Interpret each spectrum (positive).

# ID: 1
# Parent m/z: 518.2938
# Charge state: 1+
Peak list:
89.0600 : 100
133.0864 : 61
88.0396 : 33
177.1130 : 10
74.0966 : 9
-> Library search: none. Formula: undetermined. Fragments with one fitting formula: 133.0864 C6H13O3+, 89.0600 C4H9O2+, 88.0396 C3H6NO2+, 74.0966 C4H12N+. Often a marker: 133.0864 (polyethylene glycol unit), 89.0600 (polyethylene glycol unit); isomers are possible. Observed at 10.1 min.

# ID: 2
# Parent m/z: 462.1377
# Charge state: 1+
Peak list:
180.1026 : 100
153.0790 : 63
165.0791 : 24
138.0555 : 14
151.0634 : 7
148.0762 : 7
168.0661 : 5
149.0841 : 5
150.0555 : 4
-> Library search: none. Ranked ion formulas (unconfirmed): C26H24NO5S+ 0.67. If right, neutral C26H23NO5S, [M+H]+. Under C26H24NO5S+: main product ions: 180.1026 C10H14NO2+, 168.0661 C8H10NO3+, 150.0555 C8H8NO2+, 148.0762 C9H10NO+, 138.0555 C7H8NO2+. Observed at 10.1 min.

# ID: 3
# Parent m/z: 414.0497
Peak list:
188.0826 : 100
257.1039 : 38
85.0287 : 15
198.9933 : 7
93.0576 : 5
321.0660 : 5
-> Composition C12H23Cl3NO8+; not identified further. A better scan would help confirm this. Observed at 10.2 min.

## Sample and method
Instrument: Q Exactive
Preparation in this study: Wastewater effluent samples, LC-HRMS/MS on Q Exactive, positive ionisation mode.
Material: wastewater effluent
Method: positive mode LC-MS/MS Q Exactive
Study: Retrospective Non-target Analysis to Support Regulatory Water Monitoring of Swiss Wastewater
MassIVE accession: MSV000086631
